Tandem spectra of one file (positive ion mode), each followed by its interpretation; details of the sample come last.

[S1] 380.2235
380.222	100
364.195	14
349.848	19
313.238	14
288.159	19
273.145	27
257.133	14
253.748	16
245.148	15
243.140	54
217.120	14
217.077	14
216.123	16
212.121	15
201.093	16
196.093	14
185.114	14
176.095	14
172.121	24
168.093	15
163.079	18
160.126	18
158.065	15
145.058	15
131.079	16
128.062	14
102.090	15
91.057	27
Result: Ion formula probably C24H30NO3+. A better scan would help confirm this. Some main peaks are unassigned, so the spectrum may be mixed. Elutes at 3.8 min.

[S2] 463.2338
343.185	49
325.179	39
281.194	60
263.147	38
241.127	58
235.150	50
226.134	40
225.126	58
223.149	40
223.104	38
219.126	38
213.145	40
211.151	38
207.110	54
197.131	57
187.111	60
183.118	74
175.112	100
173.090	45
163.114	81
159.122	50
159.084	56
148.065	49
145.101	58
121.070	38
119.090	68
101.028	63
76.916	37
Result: Composition C25H35O8+; not identified further. A better scan would help confirm this. Some main peaks are unassigned, so the spectrum may be mixed. Elutes at 4.4 min.

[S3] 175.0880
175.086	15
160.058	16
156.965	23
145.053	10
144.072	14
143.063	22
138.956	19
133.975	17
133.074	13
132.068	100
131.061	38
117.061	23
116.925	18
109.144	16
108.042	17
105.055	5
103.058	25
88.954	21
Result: Tentatively 6-methoxyquinolin-8-amine, COc1cc(N)c2ncccc2c1 or a related isomer (C10H10N2O, [M+H]+). Some main peaks are unassigned, so the spectrum may be mixed. Elutes at 3.5 min.

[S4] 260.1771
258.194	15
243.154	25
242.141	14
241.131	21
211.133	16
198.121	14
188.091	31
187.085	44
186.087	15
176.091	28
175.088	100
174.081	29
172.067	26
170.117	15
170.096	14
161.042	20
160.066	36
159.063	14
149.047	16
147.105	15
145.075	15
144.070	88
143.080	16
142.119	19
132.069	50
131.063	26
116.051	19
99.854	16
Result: Tentatively Primaquine, COc1cc(NC(C)CCCN)c2ncccc2c1 (C15H21N3O, [M+H]+). Some main peaks are unassigned, so the spectrum may be mixed. Elutes at 3.5 min.

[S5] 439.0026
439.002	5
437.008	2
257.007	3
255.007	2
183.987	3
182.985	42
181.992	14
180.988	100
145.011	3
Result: Reads as inorganic or metal-containing ion. Elutes at 5.0 min.

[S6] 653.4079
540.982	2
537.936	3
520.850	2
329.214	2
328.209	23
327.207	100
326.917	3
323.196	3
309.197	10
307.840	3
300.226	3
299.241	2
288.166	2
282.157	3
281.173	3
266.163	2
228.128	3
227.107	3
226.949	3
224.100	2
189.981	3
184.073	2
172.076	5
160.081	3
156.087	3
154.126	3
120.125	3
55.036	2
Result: Tentatively hydroquinidine, CCC1CN2CCC1CC2C(O)c1ccnc2ccc(OC)cc12 or a related isomer (C20H26N2O2, [2M+H]+). Another ion of the same compound would help confirm this. Elutes at 3.2 min.
Peak formulas, by exact mass: 309.197 C20H25N2O+; 172.076 C11H10NO+

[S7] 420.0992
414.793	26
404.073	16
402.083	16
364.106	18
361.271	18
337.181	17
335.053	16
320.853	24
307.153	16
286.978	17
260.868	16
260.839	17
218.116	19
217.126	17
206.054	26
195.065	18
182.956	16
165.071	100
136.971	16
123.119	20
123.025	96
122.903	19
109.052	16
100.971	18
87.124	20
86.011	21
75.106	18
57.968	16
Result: Tentatively Bromperidol, O=C(CCCN1CCC(O)(c2ccc(Br)cc2)CC1)c1ccc(F)cc1 (C21H23BrFNO2, [M+H]+). Likely class: Organooxygen compounds. Elutes at 3.1 min.
Peak formulas, by exact mass: 402.083 C21H22BrFNO+ (H2O lost); 364.106 C19H24BrFN+ (C2O2 lost); 218.116 C13H16NO2+; 206.054 C8H17BrN+; 123.025 C7H4FO+
Chance of each structure for C21H23BrFNO2 [M+H]+: Bromperidol, O=C(CCCN1CCC(O)(c2ccc(Br)cc2)CC1)c1ccc(F)cc1 0.61; none of these 0.39

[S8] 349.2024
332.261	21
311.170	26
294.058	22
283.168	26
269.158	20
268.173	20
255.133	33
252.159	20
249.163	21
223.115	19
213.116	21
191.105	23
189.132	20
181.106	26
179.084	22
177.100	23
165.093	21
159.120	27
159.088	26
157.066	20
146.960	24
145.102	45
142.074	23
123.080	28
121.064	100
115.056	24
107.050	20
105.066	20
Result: Ion formula probably C20H29O5+. Some main peaks are unassigned, so the spectrum may be mixed. Elutes at 4.0 min.

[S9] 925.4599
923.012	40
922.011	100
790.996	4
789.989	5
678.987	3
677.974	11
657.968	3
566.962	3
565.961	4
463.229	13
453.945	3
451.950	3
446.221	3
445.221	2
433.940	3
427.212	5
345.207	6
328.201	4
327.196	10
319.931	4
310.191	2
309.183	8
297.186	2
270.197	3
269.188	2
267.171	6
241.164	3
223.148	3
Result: Ion formula probably C50H69O16+. Another ion of the same compound would help confirm this. Some main peaks are unassigned, so the spectrum may be mixed. Elutes at 4.4 min.

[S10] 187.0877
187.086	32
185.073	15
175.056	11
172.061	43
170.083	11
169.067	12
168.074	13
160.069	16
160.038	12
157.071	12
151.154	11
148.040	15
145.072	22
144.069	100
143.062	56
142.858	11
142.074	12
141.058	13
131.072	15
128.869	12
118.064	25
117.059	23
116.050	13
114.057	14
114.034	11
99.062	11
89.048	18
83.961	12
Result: Ion formula probably C11H11N2O+. May be an in-source fragment. Some main peaks are unassigned, so the spectrum may be mixed. Elutes at 3.6 min.

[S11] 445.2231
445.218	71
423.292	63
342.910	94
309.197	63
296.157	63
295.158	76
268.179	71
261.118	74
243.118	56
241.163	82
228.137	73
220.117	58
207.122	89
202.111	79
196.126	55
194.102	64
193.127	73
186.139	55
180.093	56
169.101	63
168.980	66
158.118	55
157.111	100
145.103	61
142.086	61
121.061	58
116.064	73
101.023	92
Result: Composition C25H33O7+; not identified further. Another ion of the same compound would help confirm this. Some main peaks are unassigned, so the spectrum may be mixed. Elutes at 4.4 min.

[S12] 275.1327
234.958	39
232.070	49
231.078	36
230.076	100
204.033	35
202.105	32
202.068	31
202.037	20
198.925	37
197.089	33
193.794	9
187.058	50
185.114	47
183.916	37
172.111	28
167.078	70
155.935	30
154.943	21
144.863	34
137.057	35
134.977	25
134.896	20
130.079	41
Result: Composition C16H20ClN2+; not identified further. Some main peaks are unassigned, so the spectrum may be mixed. Elutes at 3.4 min.

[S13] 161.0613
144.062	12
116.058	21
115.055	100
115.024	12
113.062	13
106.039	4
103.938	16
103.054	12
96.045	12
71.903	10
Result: Ion formula probably C10H9O2+. May be an in-source fragment. Elutes at 2.8 min.
Peak formulas, by exact mass: 115.055 C9H7+ (CH2O2 lost); 103.054 C8H7+ (C2H2O2 lost)

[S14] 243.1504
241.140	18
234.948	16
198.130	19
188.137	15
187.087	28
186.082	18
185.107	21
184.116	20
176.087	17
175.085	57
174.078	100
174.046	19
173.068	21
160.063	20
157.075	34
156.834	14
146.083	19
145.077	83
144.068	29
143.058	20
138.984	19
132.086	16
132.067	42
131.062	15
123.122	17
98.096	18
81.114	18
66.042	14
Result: Ion formula probably C15H19N2O+. Elutes at 3.5 min.
Peak formulas, by exact mass: 198.130 C14H16N+ (CH3NO lost); 187.087 C11H11N2O+ (C4H8 lost); 185.107 C12H13N2+ (C3H6O lost); 175.085 C10H11N2O+ (C5H8 lost); 173.068 C10H9N2O+ (C5H10 lost); 157.075 C10H9N2+ (C5H10O lost); 145.077 C9H9N2+ (C6H10O lost); 143.058 C9H7N2+ (C6H12O lost); 131.062 C8H7N2+ (C7H12O lost); 98.096 C6H12N+ (C9H7NO lost)
Chance of each structure for C15H18N2O [M+H]+: 6-methoxy-N-pent-4-en-2-ylquinolin-8-amine, C=CCC(C)Nc1cc(OC)cc2cccnc12 0.32; N-(1-cyclopropylethyl)-6-methoxyquinolin-8-amine, COc1cc(NC(C)C2CC2)c2ncccc2c1 0.03; none of these 0.65

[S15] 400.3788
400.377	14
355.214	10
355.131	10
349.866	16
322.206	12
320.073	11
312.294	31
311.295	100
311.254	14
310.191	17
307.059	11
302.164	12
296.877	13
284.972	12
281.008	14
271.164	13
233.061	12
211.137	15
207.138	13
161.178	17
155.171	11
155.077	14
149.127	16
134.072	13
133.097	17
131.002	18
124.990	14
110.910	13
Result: Ion formula probably C24H50NO3+. Some main peaks are unassigned, so the spectrum may be mixed. Elutes at 6.3 min.

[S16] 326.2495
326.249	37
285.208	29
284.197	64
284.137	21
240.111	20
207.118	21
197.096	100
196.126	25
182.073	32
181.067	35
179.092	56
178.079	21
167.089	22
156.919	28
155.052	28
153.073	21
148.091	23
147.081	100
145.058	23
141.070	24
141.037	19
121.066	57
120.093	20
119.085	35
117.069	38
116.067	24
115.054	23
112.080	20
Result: Tentatively tolterodine, Cc1ccc(O)c(C(CCN(C(C)C)C(C)C)c2ccccc2)c1 (C22H31NO, [M+H]+). Elutes at 3.6 min.

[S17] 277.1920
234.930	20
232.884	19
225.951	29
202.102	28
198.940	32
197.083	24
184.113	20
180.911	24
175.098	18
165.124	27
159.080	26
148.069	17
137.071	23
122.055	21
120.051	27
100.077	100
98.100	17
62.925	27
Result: Ion formula probably C16H25N2O2+. Some main peaks are unassigned, so the spectrum may be mixed. Elutes at 3.3 min.

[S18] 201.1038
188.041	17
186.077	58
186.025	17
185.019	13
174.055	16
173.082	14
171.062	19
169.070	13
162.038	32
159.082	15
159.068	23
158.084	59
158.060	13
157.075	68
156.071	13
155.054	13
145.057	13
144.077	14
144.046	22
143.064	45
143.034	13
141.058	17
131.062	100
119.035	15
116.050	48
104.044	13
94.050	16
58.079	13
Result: Ion C12H13N2O+, likely [M+H]+ of C12H12N2O; structure open. Elutes at 3.6 min.

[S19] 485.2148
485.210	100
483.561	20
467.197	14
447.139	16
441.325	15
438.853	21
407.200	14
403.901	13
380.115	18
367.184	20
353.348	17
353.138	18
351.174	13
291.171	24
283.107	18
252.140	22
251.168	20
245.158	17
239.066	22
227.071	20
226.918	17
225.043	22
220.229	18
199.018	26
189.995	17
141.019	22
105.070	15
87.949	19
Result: Composition C25H34NaO8+; not identified further. Another ion of the same compound would help confirm this. Some main peaks are unassigned, so the spectrum may be mixed. Elutes at 4.3 min.

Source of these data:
Acquired on: maXis
Sample: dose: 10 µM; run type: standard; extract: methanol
Title: NIH Pharmacologically Active Library
Accession: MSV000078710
